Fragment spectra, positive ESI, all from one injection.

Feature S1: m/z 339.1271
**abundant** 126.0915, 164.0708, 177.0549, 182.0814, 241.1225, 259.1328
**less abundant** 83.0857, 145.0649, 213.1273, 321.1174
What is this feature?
Precursor loses H2O to 321.1174. Small ions: 83.0857 C6H11+. It comes off at 2.9 min.

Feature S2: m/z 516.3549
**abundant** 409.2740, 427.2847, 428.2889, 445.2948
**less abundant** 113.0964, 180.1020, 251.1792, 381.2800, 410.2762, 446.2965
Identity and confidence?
Ion C27H50NO8+, likely [M+NH4]+ of C27H46O8; structure open. Class: Steroids and steroid derivatives. Confidence 0.85. It comes off at 3.0 min.
Fragment ions: 445.2948 C27H41O5+ (loss of H9NO3); 427.2847 C27H39O4+ (loss of H11NO4); 381.2800 C26H37O2+; 251.1792 C19H23+; 180.1020 C10H14NO2+; 113.0964 C7H13O+

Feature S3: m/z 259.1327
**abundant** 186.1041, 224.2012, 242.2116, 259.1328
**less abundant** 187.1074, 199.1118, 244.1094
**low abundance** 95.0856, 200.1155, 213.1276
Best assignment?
Ion C16H19O3+, likely [M+H]+ of C16H18O3; structure open. Confidence 0.76. It comes off at 3.0 min.
Fragment ions: 259.1328 precursor; 199.1118 C14H15O+ (loss of C2H4O2); 186.1041 C13H14O+•

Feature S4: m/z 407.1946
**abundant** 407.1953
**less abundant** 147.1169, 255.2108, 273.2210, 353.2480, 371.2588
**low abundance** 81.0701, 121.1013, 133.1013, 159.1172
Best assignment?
Ion C22H28N2NaO4+, likely [M+Na]+ of C22H28N2O4; structure open. This ion alone may not settle the call. Confidence 0.89. It comes off at 3.0 min.
Fragment ions: 407.1953 precursor; 255.2108 C19H27+; 159.1172 C12H15+; 147.1169 C11H15+; 133.1013 C10H13+; 121.1013 C9H13+; 81.0701 C6H9+

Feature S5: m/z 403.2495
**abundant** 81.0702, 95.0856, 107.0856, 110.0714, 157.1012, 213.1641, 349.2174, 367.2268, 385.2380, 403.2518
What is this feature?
Precursor loses H2O to 385.2380, 2 H2O to 367.2268, 3 H2O to 349.2174. Small ions: 157.1012 C12H13+, 107.0856 C8H11+, 95.0856 C7H11+, 81.0702 C6H9+. It comes off at 3.0 min.

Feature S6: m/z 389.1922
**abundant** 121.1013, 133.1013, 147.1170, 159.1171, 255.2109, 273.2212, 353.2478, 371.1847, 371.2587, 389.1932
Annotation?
Tentative composition C20H30NaO6+. This ion alone may not settle the call. Confidence 0.52. It comes off at 3.0 min.
Fragment ions: 389.1932 precursor; 371.1847 C20H28NaO5+ (loss of H2O); 159.1171 C12H15+; 147.1170 C11H15+; 133.1013 C10H13+; 121.1013 C9H13+

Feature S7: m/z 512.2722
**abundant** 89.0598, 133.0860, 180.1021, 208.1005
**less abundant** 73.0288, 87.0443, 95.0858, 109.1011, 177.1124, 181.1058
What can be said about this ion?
Small ions: 109.1011 C8H13+, 95.0858 C7H11+, 89.0598 C4H9O2+, 87.0443 C4H7O2+, 73.0288 C3H5O2+. It comes off at 3.0 min.

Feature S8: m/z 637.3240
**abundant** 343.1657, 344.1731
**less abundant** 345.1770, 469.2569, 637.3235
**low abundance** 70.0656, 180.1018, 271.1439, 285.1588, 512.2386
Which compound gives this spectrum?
Ion C34H45N4O8+, likely [2M+H]+ of C17H22N2O4; structure open. This ion alone may not settle the call. Confidence 0.73. It comes off at 3.0 min.
Fragment ions: 637.3235 precursor; 343.1657 C19H23N2O4+; 271.1439 C16H19N2O2+

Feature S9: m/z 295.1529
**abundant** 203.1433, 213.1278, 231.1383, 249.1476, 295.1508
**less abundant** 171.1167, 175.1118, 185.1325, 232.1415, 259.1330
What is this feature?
Precursor loses 2 H2O to 259.1330, CH2O2 to 249.1476, CH2O2 + H2O to 231.1383. Candidate ion formulas, none certain: C16H23O5+ 0.89. The first would be C16H22O5 as [M+H]+. Assuming C16H23O5+: fragments: 259.1330 C16H19O3+, 249.1476 C15H21O3+, 231.1383 C15H19O2+, 213.1278 C15H17O+, 203.1433 C14H19O+, 185.1325 C14H17+, 175.1118 C12H15O+, 171.1167 C13H15+. It comes off at 3.0 min.

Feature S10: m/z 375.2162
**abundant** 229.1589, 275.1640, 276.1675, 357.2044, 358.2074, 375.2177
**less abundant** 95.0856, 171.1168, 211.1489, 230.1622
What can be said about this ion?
Tentative composition C20H32NaO5+. A better scan would help confirm this. Confidence 0.73. It comes off at 3.0 min.
Fragment ions: 375.2177 precursor; 357.2044 C20H30NaO4+ (loss of H2O); 229.1589 C16H21O+; 171.1168 C13H15+; 95.0856 C7H11+

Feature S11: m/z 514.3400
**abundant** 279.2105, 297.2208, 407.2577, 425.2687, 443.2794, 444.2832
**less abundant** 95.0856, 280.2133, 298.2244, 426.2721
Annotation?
Ion C27H48NO8+, likely [M+NH4]+ of C27H44O8; structure open. Confidence 0.78. It comes off at 3.0 min.
Fragment ions: 443.2794 C27H39O5+ (loss of H9NO3); 425.2687 C27H37O4+ (loss of H11NO4); 279.2105 C21H27+; 95.0856 C7H11+

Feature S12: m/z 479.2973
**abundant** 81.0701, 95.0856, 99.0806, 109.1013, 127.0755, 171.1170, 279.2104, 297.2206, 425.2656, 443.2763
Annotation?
Tentative composition C27H43O7+. A better scan would help confirm this. Confidence 0.70. It comes off at 3.0 min.
Fragment ions: 443.2763 C27H39O5+ (loss of 2 H2O); 297.2206 C21H29O+; 171.1170 C13H15+; 127.0755 C7H11O2+; 109.1013 C8H13+; 99.0806 C6H11O+; 95.0856 C7H11+; 81.0701 C6H9+

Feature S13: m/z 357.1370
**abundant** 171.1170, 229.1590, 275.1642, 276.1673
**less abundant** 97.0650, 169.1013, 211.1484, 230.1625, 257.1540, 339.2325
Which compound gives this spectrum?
Tentative composition C17H25O6S+. A better scan would help confirm this. Confidence 0.67. It comes off at 3.0 min.
Fragment ions: 275.1642 C17H23O3+ (loss of H2O3S); 257.1540 C17H21O2+ (loss of H4O4S); 229.1590 C16H21O+; 211.1484 C16H19+; 171.1170 C13H15+; 169.1013 C13H13+; 97.0650 C6H9O+

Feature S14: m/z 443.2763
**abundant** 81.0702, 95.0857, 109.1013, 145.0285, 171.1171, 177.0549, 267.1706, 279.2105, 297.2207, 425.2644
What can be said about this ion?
Tentative composition C27H39O5+. A better scan would help confirm this. Confidence 0.76. It comes off at 3.0 min.
Fragment ions: 297.2207 C21H29O+; 279.2105 C21H27+; 177.0549 C10H9O3+; 171.1171 C13H15+; 145.0285 C9H5O2+; 109.1013 C8H13+; 95.0857 C7H11+; 81.0702 C6H9+

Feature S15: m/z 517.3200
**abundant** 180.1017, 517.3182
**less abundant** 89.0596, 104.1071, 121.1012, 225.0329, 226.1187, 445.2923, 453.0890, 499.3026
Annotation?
Small ions: 121.1012 C9H13+, 104.1071 C5H14NO+, 89.0596 C4H9O2+. It comes off at 3.0 min.

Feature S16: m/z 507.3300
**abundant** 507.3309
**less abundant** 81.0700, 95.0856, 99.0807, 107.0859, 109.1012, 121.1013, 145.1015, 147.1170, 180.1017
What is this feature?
Small ions: 147.1170 C11H15+, 145.1015 C11H13+, 121.1013 C9H13+, 109.1012 C8H13+, 107.0859 C8H11+, 95.0856 C7H11+, 81.0700 C6H9+. It comes off at 3.0 min.

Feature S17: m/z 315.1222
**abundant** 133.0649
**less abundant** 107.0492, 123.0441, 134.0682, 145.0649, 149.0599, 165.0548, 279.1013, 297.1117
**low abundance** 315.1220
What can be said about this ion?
[M+H]+ of C18H18O5; a weak lead is 6-Hydroxyenterolactone, O=C1OCC(Cc2cccc(O)c2)C1Cc1cc(O)ccc1O or something close to it. Class: Furanoid lignans. Confidence 0.52. It comes off at 3.0 min.
Ranked candidates for C18H18O5 [M+H]+: 5-Hydroxyenterolactone, O=C1OCC(Cc2cccc(O)c2)C1Cc1cc(O)cc(O)c1: 26%; 4'-Hydroxyenterolactone, O=C1OCC(Cc2ccc(O)c(O)c2)C1Cc1cccc(O)c1: 10%; 4-Hydroxyenterolactone, O=C1OCC(Cc2cccc(O)c2)C1Cc1ccc(O)c(O)c1: 8%; 6'-Hydroxyenterolactone, O=C1OCC(Cc2cc(O)ccc2O)C1Cc1cccc(O)c1: 4%; 6-Hydroxyenterolactone, O=C1OCC(Cc2cccc(O)c2)C1Cc1cc(O)ccc1O: 4%; not listed: 48%
Fragment ions: 315.1220 precursor; 297.1117 C18H17O4+ (loss of H2O); 279.1013 C18H15O3+ (loss of 2 H2O); 165.0548 C9H9O3+; 149.0599 C9H9O2+; 145.0649 C10H9O+; 133.0649 C9H9O+; 123.0441 C7H7O2+; 107.0492 C7H7O+

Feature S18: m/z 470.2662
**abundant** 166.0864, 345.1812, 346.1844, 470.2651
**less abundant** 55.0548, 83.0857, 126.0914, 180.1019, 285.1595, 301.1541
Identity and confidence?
Small ions: 83.0857 C6H11+, 55.0548 C4H7+. It comes off at 3.1 min.

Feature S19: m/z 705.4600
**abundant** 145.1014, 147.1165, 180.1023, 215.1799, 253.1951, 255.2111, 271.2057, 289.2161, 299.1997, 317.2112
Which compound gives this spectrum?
Small ions: 147.1165 C11H15+, 145.1014 C11H13+. Candidate ion formulas, none certain: C39H66N2O7P+ 0.11. It comes off at 3.1 min.

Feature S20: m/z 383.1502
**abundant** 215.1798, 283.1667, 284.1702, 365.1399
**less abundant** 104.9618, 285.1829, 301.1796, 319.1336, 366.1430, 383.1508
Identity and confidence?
Tentative composition C17H28NaO6S+. Confidence 0.64. It comes off at 3.1 min.
Fragment ions: 383.1508 precursor; 365.1399 C17H26NaO5S+ (loss of H2O); 319.1336 C16H24NaO3S+ (loss of CH2O2 + H2O); 301.1796 C17H26NaO3+ (loss of H2O3S); 285.1829 C17H26NaO2+ (loss of H2O4S); 215.1798 C16H23+; 104.9618 H2NaO3S+

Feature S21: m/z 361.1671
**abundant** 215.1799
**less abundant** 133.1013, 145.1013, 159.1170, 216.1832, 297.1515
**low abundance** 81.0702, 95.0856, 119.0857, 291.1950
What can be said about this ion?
Tentative composition C20H25O6+. Confidence 0.74. It comes off at 3.1 min.
Fragment ions: 215.1799 C16H23+; 159.1170 C12H15+; 145.1013 C11H13+; 133.1013 C10H13+; 119.0857 C9H11+; 81.0702 C6H9+

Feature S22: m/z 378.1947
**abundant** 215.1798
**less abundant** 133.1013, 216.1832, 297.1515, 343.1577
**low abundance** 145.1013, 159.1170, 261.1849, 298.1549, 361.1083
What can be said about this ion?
Small ions: 133.1013 C10H13+. Candidate ion formulas, none certain: C20H29ClN3O2+ 0.17. It comes off at 3.1 min.

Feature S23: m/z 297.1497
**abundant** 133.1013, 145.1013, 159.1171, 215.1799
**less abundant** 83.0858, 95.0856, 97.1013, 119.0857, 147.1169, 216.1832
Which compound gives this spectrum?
Small ions: 159.1171 C12H15+, 147.1169 C11H15+, 145.1013 C11H13+, 133.1013 C10H13+, 119.0857 C9H11+, 97.1013 C7H13+, 95.0856 C7H11+, 83.0858 C6H11+. It comes off at 3.1 min.

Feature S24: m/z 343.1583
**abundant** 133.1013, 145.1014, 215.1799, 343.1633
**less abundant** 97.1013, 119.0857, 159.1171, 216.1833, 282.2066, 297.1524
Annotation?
Precursor loses CH2O2 to 297.1524. Small ions: 159.1171 C12H15+, 145.1014 C11H13+, 133.1013 C10H13+, 119.0857 C9H11+, 97.1013 C7H13+. It comes off at 3.1 min.

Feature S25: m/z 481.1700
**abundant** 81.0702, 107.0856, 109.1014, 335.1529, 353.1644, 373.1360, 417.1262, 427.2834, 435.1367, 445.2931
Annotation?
Small ions: 109.1014 C8H13+, 107.0856 C8H11+, 81.0702 C6H9+. It comes off at 3.1 min.

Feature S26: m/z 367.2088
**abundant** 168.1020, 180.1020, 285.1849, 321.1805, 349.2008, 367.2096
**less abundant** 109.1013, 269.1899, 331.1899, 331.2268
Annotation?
Small ions: 109.1013 C8H13+. It comes off at 3.1 min.

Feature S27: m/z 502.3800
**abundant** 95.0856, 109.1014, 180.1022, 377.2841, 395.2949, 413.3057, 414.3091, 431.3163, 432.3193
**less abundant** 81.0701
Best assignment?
Small ions: 109.1014 C8H13+, 95.0856 C7H11+, 81.0701 C6H9+. It comes off at 3.1 min.

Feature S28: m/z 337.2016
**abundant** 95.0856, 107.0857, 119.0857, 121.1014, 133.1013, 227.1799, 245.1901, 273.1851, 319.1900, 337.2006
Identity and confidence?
Ion C19H29O5+, likely [M+H]+ of C19H28O5; structure open. Confidence 0.82. It comes off at 3.1 min.
Fragment ions: 337.2006 precursor; 319.1900 C19H27O4+ (loss of H2O); 273.1851 C18H25O2+ (loss of CH2O2 + H2O); 245.1901 C17H25O+ (loss of C2H4O4); 227.1799 C17H23+; 133.1013 C10H13+; 121.1014 C9H13+; 119.0857 C9H11+; 107.0857 C8H11+; 95.0856 C7H11+

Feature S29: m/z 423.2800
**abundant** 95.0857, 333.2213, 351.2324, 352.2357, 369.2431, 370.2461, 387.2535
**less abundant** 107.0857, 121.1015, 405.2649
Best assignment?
Small ions: 121.1015 C9H13+, 107.0857 C8H11+, 95.0857 C7H11+. It comes off at 3.1 min.

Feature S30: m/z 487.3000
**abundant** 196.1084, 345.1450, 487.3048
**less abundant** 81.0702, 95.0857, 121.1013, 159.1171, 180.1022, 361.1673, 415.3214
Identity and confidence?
Tentative composition C25H39N6O4+. A better scan would help confirm this. Confidence 0.83. It comes off at 3.1 min.
Fragment ions: 487.3048 precursor; 415.3214 C23H39N6O+ (loss of C2O3); 345.1450 C16H19N5O4+•; 196.1084 C9H14N3O2+; 180.1022 C10H14NO2+; 159.1171 C12H15+; 121.1013 C9H13+; 95.0857 C7H11+; 81.0702 C6H9+

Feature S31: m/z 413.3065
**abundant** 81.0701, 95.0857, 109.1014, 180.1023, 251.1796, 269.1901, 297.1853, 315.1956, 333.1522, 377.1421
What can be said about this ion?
Tentative composition C27H41O3+. Class: Steroids and steroid derivatives. Confidence 0.84. It comes off at 3.2 min.
Ranked candidates: Calcipotriol, C=C1C(=CC=C2CCCC3(C)C2CCC3C(C)C=CC(O)C2CC2)CC(O)CC1O as [M+H]+: 25%; Ruscogenin, CC1CCC2(OC1)OC1CC3C4CC=C5CC(O)CC(O)C5(C)C4CCC3(C)C1C2C as [M+H-H2O]+: 5%; not listed: 70%
Fragment ions: 315.1956 C20H27O3+ (loss of C7H14); 297.1853 C20H25O2+; 269.1901 C19H25O+; 251.1796 C19H23+; 109.1014 C8H13+; 95.0857 C7H11+; 81.0701 C6H9+

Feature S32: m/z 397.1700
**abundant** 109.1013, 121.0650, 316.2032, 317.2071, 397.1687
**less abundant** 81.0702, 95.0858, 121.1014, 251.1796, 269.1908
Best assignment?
Small ions: 121.1014 C9H13+, 109.1013 C8H13+, 95.0858 C7H11+, 81.0702 C6H9+. It comes off at 3.2 min.

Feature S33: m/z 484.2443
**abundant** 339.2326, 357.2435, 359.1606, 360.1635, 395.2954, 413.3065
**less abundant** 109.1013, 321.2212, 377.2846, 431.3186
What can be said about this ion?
Tentative composition C26H34N3O6+. This spectrum alone may not be enough to confirm it. Confidence 0.60. It comes off at 3.2 min.
Fragment ions: 359.1606 C19H23N2O5+; 357.2435 C23H33O3+; 339.2326 C23H31O2+; 321.2212 C23H29O+; 109.1013 C8H13+

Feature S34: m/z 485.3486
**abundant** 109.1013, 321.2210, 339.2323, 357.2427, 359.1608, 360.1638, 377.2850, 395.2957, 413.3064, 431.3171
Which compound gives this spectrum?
Tentative composition C27H49O7+. Confidence 0.59. It comes off at 3.2 min.
Fragment ions: 431.3171 C27H43O4+ (loss of 3 H2O); 413.3064 C27H41O3+ (loss of H8O4); 395.2957 C27H39O2+ (loss of H10O5); 109.1013 C8H13+

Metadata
Organism or sample type: Rattus norvegicus
MS platform: Q Exactive
Study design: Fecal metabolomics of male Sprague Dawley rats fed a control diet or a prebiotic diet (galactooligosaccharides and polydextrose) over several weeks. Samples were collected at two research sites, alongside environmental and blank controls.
Preparation in this study: Fecal pellets (50 mg) extracted with 50% MeOH, bead homogenized, lyophilized, resuspended in 50% MeOH; Vanquish UHPLC Kinetex C18, Q Exactive, positive mode, MS/MS.
Run details: material: feces
Title: ONR RatStudy
